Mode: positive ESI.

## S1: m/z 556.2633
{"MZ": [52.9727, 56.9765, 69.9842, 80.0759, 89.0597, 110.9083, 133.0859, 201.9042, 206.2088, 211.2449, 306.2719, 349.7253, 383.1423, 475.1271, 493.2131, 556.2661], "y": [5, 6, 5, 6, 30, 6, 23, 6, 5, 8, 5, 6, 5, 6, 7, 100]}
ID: Best ion formula, uncertain: C20H46NO14S+. This scan alone may not settle the call. Elutes at 11.7 min.

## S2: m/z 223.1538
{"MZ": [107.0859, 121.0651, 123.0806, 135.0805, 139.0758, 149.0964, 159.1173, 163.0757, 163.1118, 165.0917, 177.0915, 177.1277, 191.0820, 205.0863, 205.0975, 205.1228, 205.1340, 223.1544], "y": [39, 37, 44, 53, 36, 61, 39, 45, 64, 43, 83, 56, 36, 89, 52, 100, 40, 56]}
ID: Small ions: 107.0859 C8H11+. Elutes at 11.7 min.

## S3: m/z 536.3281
{"MZ": [57.0338, 59.0494, 75.0442, 81.0336, 87.0442, 89.0599, 99.0442, 101.0599, 107.0704, 119.0705, 131.0702, 133.0861, 145.0861, 151.0966, 163.0967, 177.1122, 189.1124, 207.1229], "y": [22, 6, 2, 2, 10, 100, 12, 65, 8, 7, 3, 57, 52, 5, 14, 3, 3, 9], "annotation": ["C3H5O+", "C3H7O+", "", "", "C4H7O2+", "C4H9O2+", "C5H7O2+", "C5H9O2+", "C4H11O3+", "C5H11O3+", "", "C6H13O3+", "C7H13O3+", "C6H15O4+", "C7H15O4+", "", "", "C9H19O5+"]}
ID: C22H50NO13+; most likely C22H46O13 as [M+NH4]+. No structure assigned. (p = 0.87). Elutes at 11.6 min.
Chance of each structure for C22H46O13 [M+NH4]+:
9% OCCOCCOCCOCCOCC(O)COCC(O)COCCOCCOCCOCCO (in silico)
5% OCCOCCOCCOCC(O)COCCOCCOCC(O)COCCOCCOCCO (in silico)
3% OCCOCC(COCCO)(COCCO)COCC(COCCO)(COCCO)COCCO
83% not listed

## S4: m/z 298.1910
{"MZ": [194.0967, 195.1046, 239.1181, 254.0675, 280.1808, 281.1649], "y": [4, 17, 100, 8, 4, 14], "annotation": ["C14H12N+", "C14H13N+•", "C15H15N2O+ (loss of C3H9N)", "", "C18H22N3+ (loss of H2O)", "C18H21N2O+ (loss of NH3)"]}
ID: [M+H]+ of C18H23N3O, probably mono-isopropyl-disopyramide, CC(C)NCCC(C(N)=O)(c1ccccc1)c1ccccn1. Likely class: Pyridines and derivatives. (p = 0.79). Elutes at 11.7 min.
Chance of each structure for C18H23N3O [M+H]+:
79% mono-isopropyl-disopyramide, CC(C)NCCC(C(N)=O)(c1ccccc1)c1ccccn1
21% not listed

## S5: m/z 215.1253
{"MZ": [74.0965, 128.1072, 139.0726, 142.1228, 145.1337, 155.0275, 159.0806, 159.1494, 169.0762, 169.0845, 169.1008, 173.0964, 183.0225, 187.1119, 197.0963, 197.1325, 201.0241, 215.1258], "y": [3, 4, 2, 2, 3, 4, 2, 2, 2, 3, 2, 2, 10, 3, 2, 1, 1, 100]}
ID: Best ion formula, uncertain: C9H20NaO4+. Another ion of the same compound would help confirm this. Elutes at 11.6 min.

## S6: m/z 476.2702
{"MZ": [87.0442, 89.0598, 99.0442, 101.0598, 103.0390, 131.0704, 133.0860, 145.0860, 147.0652, 177.1122], "y": [7, 100, 2, 5, 19, 3, 61, 8, 3, 7], "annotation": ["C4H7O2+", "C4H9O2+", "", "C5H9O2+", "C4H7O3+", "", "C6H13O3+", "C7H13O3+", "", "C8H17O4+"]}
ID: C19H42NO12+; most likely C19H38O12 as [M+NH4]+. No structure assigned. (p = 0.86). Elutes at 11.7 min.

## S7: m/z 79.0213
{"MZ": [61.0108, 62.0187, 62.9901, 63.9979, 79.0212], "y": [21, 5, 2, 64, 100], "annotation": ["C2H5S+ (loss of H2O)", "", "", "", "C2H7OS+ (precursor)"]}
ID: [M+H]+ of C2H6OS: Dimethyl sulfoxide, C[S+](C)[O-]. (p = 0.90). Elutes at 11.6 min.
Chance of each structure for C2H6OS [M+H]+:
90% Dimethyl sulfoxide, C[S+](C)[O-]
10% not listed

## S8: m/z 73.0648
{"MZ": [53.0025, 53.0389, 55.0545, 57.0337, 58.0416, 73.0649], "y": [6, 2, 56, 1, 2, 100], "annotation": ["", "", "C4H7+ (loss of H2O)", "", "", "C4H9O+ (precursor)"]}
ID: C4H9O+; most likely C4H8O as [M+H]+. No structure assigned. (p = 0.94). Elutes at 11.7 min.
Chance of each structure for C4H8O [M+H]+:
14% 2-methylpropanal, CC(C)C=O
14% Butanone, CCC(C)=O
13% Butanal, CCCC=O
5% Tetrahydrofuran, C1CCOC1
54% not listed

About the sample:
Instrument: Q Exactive HF
Run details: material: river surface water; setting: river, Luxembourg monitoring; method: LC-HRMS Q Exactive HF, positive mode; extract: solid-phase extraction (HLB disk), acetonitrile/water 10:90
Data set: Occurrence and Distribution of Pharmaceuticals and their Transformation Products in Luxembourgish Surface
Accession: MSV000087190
